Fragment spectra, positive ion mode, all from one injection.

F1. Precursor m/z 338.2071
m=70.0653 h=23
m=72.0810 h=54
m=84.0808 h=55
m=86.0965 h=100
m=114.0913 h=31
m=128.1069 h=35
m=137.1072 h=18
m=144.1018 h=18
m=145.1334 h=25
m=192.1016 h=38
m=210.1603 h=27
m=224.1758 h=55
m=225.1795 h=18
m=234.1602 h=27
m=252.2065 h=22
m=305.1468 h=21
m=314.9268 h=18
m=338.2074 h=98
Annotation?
C17H28N3O4+; most likely C17H27N3O4 as [M+H]+. No structure assigned. RT = 119 s.
Assigned peaks: 70.0653 C4H8N+ | 72.0810 C4H10N+ | 84.0808 C5H10N+ | 86.0965 C5H12N+ | 114.0913 C6H12NO+ | 128.1069 C7H14NO+ | 137.1072 C8H13N2+ | 144.1018 C7H14NO2+ loss of C10H14N2O2 | 145.1334 C7H17N2O+ loss of C10H11NO3 | 192.1016 C11H14NO2+ loss of C6H14N2O2 | 210.1603 C11H20N3O+ loss of C6H8O3 | 224.1758 C12H22N3O+ loss of C5H6O3 | 234.1602 C13H20N3O+ loss of C4H8O3 | 252.2065 C14H26N3O+ loss of C3H2O3 | 338.2074 C17H28N3O4+ precursor
Possible structures for C17H27N3O4 [M+H]+ (probability): 0.21 CCN(CC)CC(O)COc1cc([N+](=O)[O-])ccc1N1CCCC1 | 0.79 something else

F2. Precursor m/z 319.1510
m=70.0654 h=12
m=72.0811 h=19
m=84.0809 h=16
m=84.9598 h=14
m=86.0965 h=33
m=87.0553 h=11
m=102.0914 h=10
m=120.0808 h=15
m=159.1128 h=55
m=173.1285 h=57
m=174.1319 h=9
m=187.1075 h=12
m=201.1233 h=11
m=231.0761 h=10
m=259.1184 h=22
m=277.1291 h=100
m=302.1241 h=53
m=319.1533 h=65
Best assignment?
Precursor loses NH3 to 302.1241. Candidate ion formulas, none certain: C14H19N6O3+ (86% of fragment height); C13H23N2O7+ (86% of fragment height). If right, neutral C14H18N6O3, [M+H]+. If C14H19N6O3+: assigned ions: 302.1241 C14H16N5O3+, 277.1291 C13H17N4O3+, 259.1184 C13H15N4O2+, 231.0761 C12H11N2O3+, 187.1075 C8H15N2O3+, 159.1128 C7H15N2O2+, 120.0808 C8H10N+, 102.0914 C5H12NO+, 87.0553 C3H7N2O+, 86.0965 C5H12N+, 84.0809 C5H10N+, 72.0811 C4H10N+, 70.0654 C4H8N+. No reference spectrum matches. RT = 120 s

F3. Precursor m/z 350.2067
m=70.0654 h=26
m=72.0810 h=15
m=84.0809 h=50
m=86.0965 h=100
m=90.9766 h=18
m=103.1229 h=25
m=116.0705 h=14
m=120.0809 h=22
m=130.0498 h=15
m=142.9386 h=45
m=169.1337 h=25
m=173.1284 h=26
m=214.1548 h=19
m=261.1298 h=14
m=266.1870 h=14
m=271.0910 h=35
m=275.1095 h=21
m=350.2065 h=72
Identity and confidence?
Tentative composition C18H28N3O4+. RT = 120 s.
Assigned peaks: 70.0654 C4H8N+ | 72.0810 C4H10N+ | 84.0809 C5H10N+ | 86.0965 C5H12N+ | 103.1229 C5H15N2+ | 116.0705 C5H10NO2+ | 120.0809 C8H10N+ | 130.0498 C5H8NO3+ | 169.1337 C9H17N2O+ loss of C9H11NO3 | 173.1284 C8H17N2O2+ loss of C10H11NO2 | 214.1548 C10H20N3O2+ loss of C8H8O2 | 266.1870 C14H24N3O2+ loss of C4H4O2 | 350.2065 C18H28N3O4+ precursor

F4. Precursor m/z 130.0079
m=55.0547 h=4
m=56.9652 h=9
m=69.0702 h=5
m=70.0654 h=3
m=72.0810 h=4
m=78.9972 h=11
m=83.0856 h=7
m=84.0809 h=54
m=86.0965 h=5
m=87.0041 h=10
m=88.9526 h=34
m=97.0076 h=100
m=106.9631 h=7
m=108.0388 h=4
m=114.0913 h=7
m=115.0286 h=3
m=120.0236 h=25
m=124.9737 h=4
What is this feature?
Formula: undetermined. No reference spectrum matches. RT = 121 s

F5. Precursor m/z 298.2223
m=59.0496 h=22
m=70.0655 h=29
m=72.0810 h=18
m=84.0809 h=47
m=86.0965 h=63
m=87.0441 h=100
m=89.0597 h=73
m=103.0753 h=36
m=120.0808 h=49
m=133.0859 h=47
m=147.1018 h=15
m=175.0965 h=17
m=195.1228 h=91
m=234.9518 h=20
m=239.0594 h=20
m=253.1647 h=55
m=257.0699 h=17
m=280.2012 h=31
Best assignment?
Precursor loses C2H7N to 253.1647. Small ions: 89.0597 C4H9O2+, 87.0441 C4H7O2+, 86.0965 C5H12N+, 84.0809 C5H10N+, 72.0810 C4H10N+, 70.0655 C4H8N+, 59.0496 C3H7O+. Possible markers: 89.0597 (polyethylene glycol unit), 86.0965 (leucine or isoleucine immonium), 84.0809 (lysine or pipecolate immonium). Formula: undetermined. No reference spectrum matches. RT = 121 s

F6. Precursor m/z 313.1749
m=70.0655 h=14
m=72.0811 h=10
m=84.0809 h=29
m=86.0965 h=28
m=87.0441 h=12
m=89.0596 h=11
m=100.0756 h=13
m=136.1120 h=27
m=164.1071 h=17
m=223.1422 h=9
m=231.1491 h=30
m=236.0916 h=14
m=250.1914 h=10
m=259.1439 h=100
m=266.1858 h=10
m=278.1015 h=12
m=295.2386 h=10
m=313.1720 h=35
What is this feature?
Tentative composition C15H25N2O5+. This scan alone may not settle the call. RT = 122 s.
Assigned peaks: 70.0655 C4H8N+ | 72.0811 C4H10N+ | 84.0809 C5H10N+ | 86.0965 C5H12N+ | 87.0441 C4H7O2+ | 89.0596 C4H9O2+ | 100.0756 C5H10NO+ | 136.1120 C9H14N+ loss of C6H11NO5 | 164.1071 C10H14NO+ loss of C5H11NO4 | 231.1491 C14H19N2O+ loss of CH6O4 | 236.0916 C12H14NO4+ loss of C3H11NO | 259.1439 C15H19N2O2+ loss of 3 H2O | 313.1720 C15H25N2O5+ precursor

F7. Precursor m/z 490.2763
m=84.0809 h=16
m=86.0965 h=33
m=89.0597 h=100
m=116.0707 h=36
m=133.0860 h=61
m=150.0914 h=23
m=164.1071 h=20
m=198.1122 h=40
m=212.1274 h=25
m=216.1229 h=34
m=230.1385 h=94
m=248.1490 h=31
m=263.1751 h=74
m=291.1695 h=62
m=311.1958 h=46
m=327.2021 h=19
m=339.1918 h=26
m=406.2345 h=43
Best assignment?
C22H40N3O9+; most likely C22H39N3O9 as [M+H]+. No structure assigned. Class: Carboxylic acids and derivatives. RT = 122 s.
Assigned peaks: 84.0809 C5H10N+ | 86.0965 C5H12N+ | 89.0597 C4H9O2+ | 116.0707 C5H10NO2+ | 133.0860 C6H13O3+ | 150.0914 C9H12NO+ | 164.1071 C10H14NO+ | 198.1122 C10H16NO3+ | 212.1274 C11H18NO3+ | 216.1229 C10H18NO4+ | 230.1385 C11H20NO4+ | 248.1490 C11H22NO5+ | 263.1751 C15H23N2O2+ | 311.1958 C16H27N2O4+ loss of C6H13NO5 | 327.2021 C14H31O8+ loss of C8H9N3O | 339.1918 C17H27N2O5+ loss of C5H13NO4 | 406.2345 C21H32N3O5+ loss of CH8O4

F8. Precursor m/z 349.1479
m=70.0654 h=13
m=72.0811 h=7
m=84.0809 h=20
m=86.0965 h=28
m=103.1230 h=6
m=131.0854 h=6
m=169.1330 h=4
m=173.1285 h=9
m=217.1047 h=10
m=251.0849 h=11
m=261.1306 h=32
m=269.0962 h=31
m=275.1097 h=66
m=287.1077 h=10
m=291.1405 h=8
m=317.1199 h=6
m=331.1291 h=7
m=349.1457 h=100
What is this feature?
Precursor loses C5H8O4 to 217.1047. Small ions: 173.1285 C8H17N2O2+, 131.0854 C10H11+, 103.1230 C5H15N2+, 86.0965 C5H12N+, 84.0809 C5H10N+, 72.0811 C4H10N+, 70.0654 C4H8N+. Possible markers: 86.0965 (leucine or isoleucine immonium), 84.0809 (lysine or pipecolate immonium), 70.0654 (proline immonium). Formula: undetermined. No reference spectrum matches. RT = 123 s

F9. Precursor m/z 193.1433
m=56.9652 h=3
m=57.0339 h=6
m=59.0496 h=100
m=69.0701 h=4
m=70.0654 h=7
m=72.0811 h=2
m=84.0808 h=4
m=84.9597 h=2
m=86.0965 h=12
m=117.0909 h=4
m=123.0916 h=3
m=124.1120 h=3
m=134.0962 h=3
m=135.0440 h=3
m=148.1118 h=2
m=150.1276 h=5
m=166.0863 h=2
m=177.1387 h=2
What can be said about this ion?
Small ions: 150.1276 C10H16N+, 86.0965 C5H12N+, 70.0654 C4H8N+, 59.0496 C3H7O+. Formula: undetermined. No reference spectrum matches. RT = 123 s

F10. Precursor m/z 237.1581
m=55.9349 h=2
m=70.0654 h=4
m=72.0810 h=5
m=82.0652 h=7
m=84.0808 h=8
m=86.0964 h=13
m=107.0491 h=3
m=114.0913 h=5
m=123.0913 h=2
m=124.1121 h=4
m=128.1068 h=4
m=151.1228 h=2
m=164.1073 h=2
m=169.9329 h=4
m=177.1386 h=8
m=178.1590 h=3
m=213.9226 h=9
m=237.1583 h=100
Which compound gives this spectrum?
C11H22N2NaO2+; most likely C11H22N2O2 as [M+Na]+. No structure assigned. This ion alone may not settle the call. RT = 124 s.
Assigned peaks: 70.0654 C4H8N+ loss of C7H14NNaO2 | 72.0810 C4H10N+ loss of C7H12NNaO2 | 82.0652 C5H8N+ loss of C6H14NNaO2 | 84.0808 C5H10N+ loss of C6H12NNaO2 | 86.0964 C5H12N+ loss of C6H10NNaO2 | 107.0491 C7H7O+ loss of C4H15N2NaO | 114.0913 C6H12NO+ loss of C5H10NNaO | 123.0913 C7H11N2+ loss of C4H11NaO2 | 124.1121 C8H14N+ loss of C3H8NNaO2 | 128.1068 C7H14NO+ loss of C4H8NNaO | 151.1228 C9H15N2+ loss of C2H7NaO2 | 164.1073 C10H14NO+ loss of CH8NNaO | 177.1386 C11H17N2+ loss of H5NaO2 | 237.1583 C11H22N2NaO2+ precursor

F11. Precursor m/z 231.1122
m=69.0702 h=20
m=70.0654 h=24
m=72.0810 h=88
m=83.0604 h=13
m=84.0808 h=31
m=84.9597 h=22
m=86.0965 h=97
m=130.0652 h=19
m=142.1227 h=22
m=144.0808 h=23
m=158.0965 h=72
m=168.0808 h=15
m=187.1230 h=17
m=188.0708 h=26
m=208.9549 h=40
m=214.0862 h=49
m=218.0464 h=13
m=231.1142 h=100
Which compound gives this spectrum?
Tentative composition C13H15N2O2+. RT = 124 s.
Assigned peaks: 69.0702 C5H9+ loss of C8H6N2O2 | 70.0654 C4H8N+ loss of C9H7NO2 | 72.0810 C4H10N+ loss of C9H5NO2 | 83.0604 C4H7N2+ loss of C9H8O2 | 84.0808 C5H10N+ loss of C8H5NO2 | 130.0652 C9H8N+ loss of C4H7NO2 | 144.0808 C10H10N+ loss of C3H5NO2 | 158.0965 C11H12N+ loss of C2H3NO2 | 168.0808 C12H10N+ loss of CH5NO2 | 187.1230 C12H15N2+ loss of CO2 | 188.0708 C11H10NO2+ loss of C2H5N | 214.0862 C13H12NO2+ loss of NH3 | 231.1142 C13H15N2O2+ precursor
Possible structures for C13H14N2O2 [M+H]+ (probability): 0.35 Tetrahydroharman-3-carboxylic acid, CC1NC(C(=O)O)Cc2c1[nH]c1ccccc21 | 0.65 something else

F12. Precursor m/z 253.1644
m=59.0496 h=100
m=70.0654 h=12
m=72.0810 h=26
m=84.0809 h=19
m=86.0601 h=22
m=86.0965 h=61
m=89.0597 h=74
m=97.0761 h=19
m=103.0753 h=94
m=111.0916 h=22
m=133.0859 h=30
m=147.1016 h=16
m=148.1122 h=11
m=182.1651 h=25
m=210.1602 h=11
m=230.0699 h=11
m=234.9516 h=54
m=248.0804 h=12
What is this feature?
Small ions: 148.1122 C10H14N+, 147.1016 C7H15O3+, 133.0859 C6H13O3+, 111.0916 C6H11N2+, 103.0753 C5H11O2+, 97.0761 C5H9N2+, 89.0597 C4H9O2+, 86.0965 C5H12N+, 86.0601 C4H8NO+, 84.0809 C5H10N+, 72.0810 C4H10N+, 70.0654 C4H8N+, 59.0496 C3H7O+. Possible markers: 133.0859 (polyethylene glycol unit), 89.0597 (polyethylene glycol unit), 86.0965 (leucine or isoleucine immonium). Formula: undetermined. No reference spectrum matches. RT = 124 s

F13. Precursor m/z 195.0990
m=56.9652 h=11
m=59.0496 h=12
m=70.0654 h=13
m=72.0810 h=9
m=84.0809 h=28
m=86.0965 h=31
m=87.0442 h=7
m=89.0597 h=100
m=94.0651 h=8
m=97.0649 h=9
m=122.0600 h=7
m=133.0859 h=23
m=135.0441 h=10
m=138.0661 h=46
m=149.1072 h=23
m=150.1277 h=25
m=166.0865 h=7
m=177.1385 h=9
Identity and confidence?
Small ions: 166.0865 C9H12NO2+, 149.1072 C9H13N2+, 138.0661 C6H8N3O+, 133.0859 C6H13O3+, 122.0600 C7H8NO+, 97.0649 C6H9O+, 89.0597 C4H9O2+, 87.0442 C4H7O2+, 86.0965 C5H12N+, 84.0809 C5H10N+, 72.0810 C4H10N+, 70.0654 C4H8N+, 59.0496 C3H7O+. Possible markers: 133.0859 (polyethylene glycol unit), 89.0597 (polyethylene glycol unit), 86.0965 (leucine or isoleucine immonium). Formula: undetermined. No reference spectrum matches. RT = 125 s

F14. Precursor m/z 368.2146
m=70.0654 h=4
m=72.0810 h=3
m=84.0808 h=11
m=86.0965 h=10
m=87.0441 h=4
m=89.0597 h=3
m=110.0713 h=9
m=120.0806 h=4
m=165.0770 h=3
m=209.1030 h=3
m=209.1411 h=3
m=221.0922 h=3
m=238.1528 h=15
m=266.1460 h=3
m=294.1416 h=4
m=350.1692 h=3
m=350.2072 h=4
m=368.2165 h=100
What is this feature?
Tentative composition C16H31N3NaO5+. This scan alone may not settle the call. RT = 125 s.
Assigned peaks: 70.0654 C4H8N+ | 72.0810 C4H10N+ | 84.0808 C5H10N+ | 86.0965 C5H12N+ | 87.0441 C4H7O2+ | 89.0597 C4H9O2+ | 110.0713 C5H8N3+ | 120.0806 C8H10N+ | 209.1411 C12H19NO2+• | 238.1528 C10H21N3NaO2+ loss of C6H10O3 | 294.1416 C12H21N3NaO4+ loss of C4H10O | 368.2165 C16H31N3NaO5+ precursor
Possible structures for C16H31N3O5 [M+Na]+ (probability): 0.22 CCCCCNC(=O)CNC(=O)CCNC(=O)C(O)C(C)(C)CO | 0.11 CC(C)(CO)C(O)C(=O)NCCC(=O)NCCCN1CCOCC1 | 0.67 something else

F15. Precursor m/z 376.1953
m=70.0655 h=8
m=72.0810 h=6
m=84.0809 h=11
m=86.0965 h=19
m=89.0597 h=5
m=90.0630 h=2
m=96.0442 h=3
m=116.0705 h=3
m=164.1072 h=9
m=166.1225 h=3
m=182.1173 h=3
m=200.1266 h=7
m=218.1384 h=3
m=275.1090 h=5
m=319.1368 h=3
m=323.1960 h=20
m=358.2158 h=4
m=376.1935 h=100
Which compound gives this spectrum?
Small ions: 166.1225 C10H16NO+, 164.1072 C10H14NO+, 116.0705 C5H10NO2+, 96.0442 C5H6NO+, 89.0597 C4H9O2+, 86.0965 C5H12N+, 84.0809 C5H10N+, 72.0810 C4H10N+, 70.0655 C4H8N+. Possible markers: 89.0597 (polyethylene glycol unit), 86.0965 (leucine or isoleucine immonium), 84.0809 (lysine or pipecolate immonium). Formula: undetermined. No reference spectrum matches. RT = 125 s

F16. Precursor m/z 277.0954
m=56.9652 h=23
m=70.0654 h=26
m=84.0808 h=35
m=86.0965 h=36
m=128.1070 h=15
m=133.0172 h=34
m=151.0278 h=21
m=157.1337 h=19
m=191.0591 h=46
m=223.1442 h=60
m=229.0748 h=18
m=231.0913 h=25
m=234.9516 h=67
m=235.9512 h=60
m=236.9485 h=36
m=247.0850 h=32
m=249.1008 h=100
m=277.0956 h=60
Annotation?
Precursor loses CO to 249.1008, CH2O to 247.0850, CH2O2 to 231.0913. Small ions: 157.1337 C8H17N2O+, 128.1070 C7H14NO+, 86.0965 C5H12N+, 84.0808 C5H10N+, 70.0654 C4H8N+. Possible markers: 86.0965 (leucine or isoleucine immonium), 84.0808 (lysine or pipecolate immonium), 70.0654 (proline immonium). Formula: undetermined. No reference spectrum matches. RT = 127 s

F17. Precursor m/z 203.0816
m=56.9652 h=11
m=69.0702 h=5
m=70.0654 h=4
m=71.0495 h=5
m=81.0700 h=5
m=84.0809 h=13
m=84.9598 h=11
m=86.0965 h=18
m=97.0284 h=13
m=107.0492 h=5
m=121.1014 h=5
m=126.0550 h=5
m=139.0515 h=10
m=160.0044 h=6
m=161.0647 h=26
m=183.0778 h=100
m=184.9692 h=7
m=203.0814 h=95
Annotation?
Tentative composition C11H11N2O2+. This ion alone may not settle the call. Much of the strong signal is not assigned to this ion. RT = 128 s

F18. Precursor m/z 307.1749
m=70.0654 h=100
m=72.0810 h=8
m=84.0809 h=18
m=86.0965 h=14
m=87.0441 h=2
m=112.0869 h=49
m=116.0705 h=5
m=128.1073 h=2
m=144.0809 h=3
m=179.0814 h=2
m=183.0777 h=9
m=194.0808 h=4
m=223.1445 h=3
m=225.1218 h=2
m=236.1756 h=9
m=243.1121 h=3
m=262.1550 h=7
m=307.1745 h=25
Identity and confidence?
Small ions: 112.0869 C5H10N3+, 86.0965 C5H12N+, 84.0809 C5H10N+, 72.0810 C4H10N+, 70.0654 C4H8N+. Possible markers: 84.0809 (lysine or pipecolate immonium), 70.0654 (proline immonium). Formula: undetermined. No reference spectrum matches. RT = 129 s

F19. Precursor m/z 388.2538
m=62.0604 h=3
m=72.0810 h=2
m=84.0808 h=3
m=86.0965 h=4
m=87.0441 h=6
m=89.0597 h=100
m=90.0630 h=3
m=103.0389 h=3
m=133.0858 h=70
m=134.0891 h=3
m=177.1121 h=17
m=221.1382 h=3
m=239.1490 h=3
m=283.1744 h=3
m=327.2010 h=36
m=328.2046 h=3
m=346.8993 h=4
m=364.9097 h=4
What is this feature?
[M+NH4]+ of C16H34O9, probably Octaethylene glycol, OCCOCCOCCOCCOCCOCCOCCOCCO. Class: Organooxygen compounds. RT = 129 s.
Assigned peaks: 87.0441 C4H7O2+ | 89.0597 C4H9O2+ | 133.0858 C6H13O3+ | 177.1121 C8H17O4+ | 327.2010 C14H31O8+ loss of C2H7NO
Possible structures for C16H34O9 [M+NH4]+ (probability): 0.87 Octaethylene glycol, OCCOCCOCCOCCOCCOCCOCCOCCO | 0.13 something else

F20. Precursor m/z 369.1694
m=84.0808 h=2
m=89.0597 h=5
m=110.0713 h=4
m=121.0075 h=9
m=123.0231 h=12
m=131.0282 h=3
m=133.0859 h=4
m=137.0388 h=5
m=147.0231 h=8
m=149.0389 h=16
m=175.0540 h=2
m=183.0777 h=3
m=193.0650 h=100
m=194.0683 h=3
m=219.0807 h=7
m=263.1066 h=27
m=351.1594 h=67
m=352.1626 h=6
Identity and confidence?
Precursor loses H2O to 351.1594. Small ions: 89.0597 C4H9O2+. Formula: undetermined. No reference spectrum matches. RT = 130 s

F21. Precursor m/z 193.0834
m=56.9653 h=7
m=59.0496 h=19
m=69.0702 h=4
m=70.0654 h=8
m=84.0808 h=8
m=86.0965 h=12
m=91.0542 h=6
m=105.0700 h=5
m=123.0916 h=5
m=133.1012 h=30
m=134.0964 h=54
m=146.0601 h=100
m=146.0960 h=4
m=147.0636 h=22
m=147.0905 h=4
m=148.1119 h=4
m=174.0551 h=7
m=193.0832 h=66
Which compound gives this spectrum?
Small ions: 86.0965 C5H12N+, 84.0808 C5H10N+, 70.0654 C4H8N+, 59.0496 C3H7O+. Formula: undetermined. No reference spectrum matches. RT = 130 s

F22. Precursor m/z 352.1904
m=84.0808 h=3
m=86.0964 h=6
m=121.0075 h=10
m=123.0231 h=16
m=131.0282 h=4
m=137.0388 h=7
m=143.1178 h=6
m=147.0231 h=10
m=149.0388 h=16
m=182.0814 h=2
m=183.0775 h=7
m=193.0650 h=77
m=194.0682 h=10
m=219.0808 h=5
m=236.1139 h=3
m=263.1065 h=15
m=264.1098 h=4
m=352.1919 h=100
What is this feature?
Candidate ion formulas, none certain: C22H26NO3+ (68% of fragment height). If right, neutral C22H25NO3, [M+H]+. If C22H26NO3+: peaks explained: 263.1065 C18H15O2+, 219.0808 C16H11O+, 193.0650 C14H9O+, 86.0964 C5H12N+. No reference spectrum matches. RT = 130 s

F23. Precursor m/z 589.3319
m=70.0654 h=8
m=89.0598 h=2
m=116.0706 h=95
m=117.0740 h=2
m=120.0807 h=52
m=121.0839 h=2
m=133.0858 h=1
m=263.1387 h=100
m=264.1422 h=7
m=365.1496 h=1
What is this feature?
Small ions: 120.0807 C8H10N+, 116.0706 C5H10NO2+, 70.0654 C4H8N+. Possible markers: 120.0807 (phenylalanine immonium). Formula: undetermined. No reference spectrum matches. RT = 132 s

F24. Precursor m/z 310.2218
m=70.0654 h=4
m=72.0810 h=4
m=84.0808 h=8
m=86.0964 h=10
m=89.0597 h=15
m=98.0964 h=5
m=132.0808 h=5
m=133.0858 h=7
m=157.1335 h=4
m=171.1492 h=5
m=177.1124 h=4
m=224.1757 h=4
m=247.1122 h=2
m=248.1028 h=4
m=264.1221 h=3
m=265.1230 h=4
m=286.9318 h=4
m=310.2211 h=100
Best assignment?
Tentative composition C14H32NO6+. This scan alone may not settle the call. RT = 135 s.
Assigned peaks: 70.0654 C4H8N+ | 72.0810 C4H10N+ | 84.0808 C5H10N+ | 86.0964 C5H12N+ | 89.0597 C4H9O2+ | 98.0964 C6H12N+ | 132.0808 C9H10N+ loss of C5H22O6 | 133.0858 C6H13O3+ loss of C8H19NO3 | 177.1124 C8H17O4+ loss of C6H15NO2 | 310.2211 C14H32NO6+ precursor

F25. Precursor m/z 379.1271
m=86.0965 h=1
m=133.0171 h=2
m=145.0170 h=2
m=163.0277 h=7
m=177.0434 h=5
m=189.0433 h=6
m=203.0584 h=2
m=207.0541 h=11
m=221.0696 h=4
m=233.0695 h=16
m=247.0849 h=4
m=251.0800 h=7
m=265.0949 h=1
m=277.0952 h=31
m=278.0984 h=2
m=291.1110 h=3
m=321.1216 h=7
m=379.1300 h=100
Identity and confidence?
Likely metal adduct ion. RT = 136 s

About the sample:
Sample origin: Homo sapiens
MS platform: Q Exactive
Study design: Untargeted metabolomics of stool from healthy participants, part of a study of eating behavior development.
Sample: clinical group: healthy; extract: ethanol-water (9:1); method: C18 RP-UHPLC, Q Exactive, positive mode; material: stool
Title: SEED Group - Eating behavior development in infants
Keywords: Metabolomics
Accession: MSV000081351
